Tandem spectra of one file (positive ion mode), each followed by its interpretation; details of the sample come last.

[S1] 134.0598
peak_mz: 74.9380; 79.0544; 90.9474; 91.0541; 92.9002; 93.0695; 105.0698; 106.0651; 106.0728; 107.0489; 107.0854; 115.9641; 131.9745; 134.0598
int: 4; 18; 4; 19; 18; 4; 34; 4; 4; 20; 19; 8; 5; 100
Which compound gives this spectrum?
C8H8NO+; most likely C8H7NO as [M+H]+. No structure assigned. Observed at 1.7 min.

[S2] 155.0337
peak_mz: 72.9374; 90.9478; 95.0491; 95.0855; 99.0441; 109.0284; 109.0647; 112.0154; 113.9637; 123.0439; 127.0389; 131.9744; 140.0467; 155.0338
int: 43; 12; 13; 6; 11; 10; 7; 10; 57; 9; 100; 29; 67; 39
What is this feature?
C7H7O4+; most likely C7H6O4 as [M+H]+. No structure assigned. Some main peaks are unassigned, so the spectrum may be mixed. Observed at 1.7 min.

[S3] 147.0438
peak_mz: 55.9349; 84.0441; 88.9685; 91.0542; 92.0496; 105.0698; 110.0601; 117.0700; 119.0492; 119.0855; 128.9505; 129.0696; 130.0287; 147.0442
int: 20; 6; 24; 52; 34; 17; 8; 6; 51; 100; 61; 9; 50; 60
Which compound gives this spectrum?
The ion is C9H7O2+. Observed at 1.7 min.

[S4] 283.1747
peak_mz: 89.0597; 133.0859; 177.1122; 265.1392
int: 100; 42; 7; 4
ann: C4H9O2+ from *CCOCCO; C6H13O3+ from *CCOCCOCCO; C8H17O4+ from *CCOCCOCCOCCO; -
What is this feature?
[M+H]+ of C12H26O7, probably Hexaethylene glycol, OCCOCCOCCOCCOCCOCCO. Likely class: Organooxygen compounds. Estimated probability 0.83. Observed at 1.7 min.
Chance of each structure for C12H26O7 [M+H]+: Hexaethylene glycol, OCCOCCOCCOCCOCCOCCO, p=0.83 | none of these, p=0.17

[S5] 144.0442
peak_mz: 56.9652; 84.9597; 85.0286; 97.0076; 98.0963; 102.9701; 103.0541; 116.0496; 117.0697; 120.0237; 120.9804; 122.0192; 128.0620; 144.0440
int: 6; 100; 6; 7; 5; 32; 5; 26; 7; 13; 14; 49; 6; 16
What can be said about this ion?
The ion is C9H6NO+. This ion alone may not settle the call. Observed at 1.7 min.

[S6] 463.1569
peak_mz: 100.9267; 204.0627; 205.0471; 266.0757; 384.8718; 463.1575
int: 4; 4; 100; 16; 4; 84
ann: -; -; C9H10NaO4+; C11H15NaO6+•; -; C21H28NaO10+ precursor
Identity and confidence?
Best ion formula, uncertain: C21H28NaO10+. Estimated probability 0.71. Observed at 1.8 min.

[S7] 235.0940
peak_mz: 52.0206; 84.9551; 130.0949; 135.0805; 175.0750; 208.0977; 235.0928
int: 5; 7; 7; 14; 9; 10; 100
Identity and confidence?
Best ion formula, uncertain: C11H16NaO4+. Possibly formed in the source. Observed at 1.8 min.

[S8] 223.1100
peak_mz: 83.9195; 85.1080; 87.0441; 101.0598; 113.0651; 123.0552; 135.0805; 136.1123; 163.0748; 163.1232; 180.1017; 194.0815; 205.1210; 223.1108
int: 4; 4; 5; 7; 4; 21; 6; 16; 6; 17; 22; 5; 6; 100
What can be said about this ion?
By mass alone: 135.0805 C9H11O+, 101.0598 C5H9O2+, 87.0441 C4H7O2+. Observed at 1.8 min.

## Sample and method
Species: Homo sapiens
MS platform: Q Exactive
Material: stool
Treatment: sleep restriction/sleep loss
Time: visit 2
Method: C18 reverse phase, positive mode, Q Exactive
Extract: ethanol-water (9:1)
Title: ONR Primary - Stool
Tags: metabolomics, GNPS, Humans, Sleep
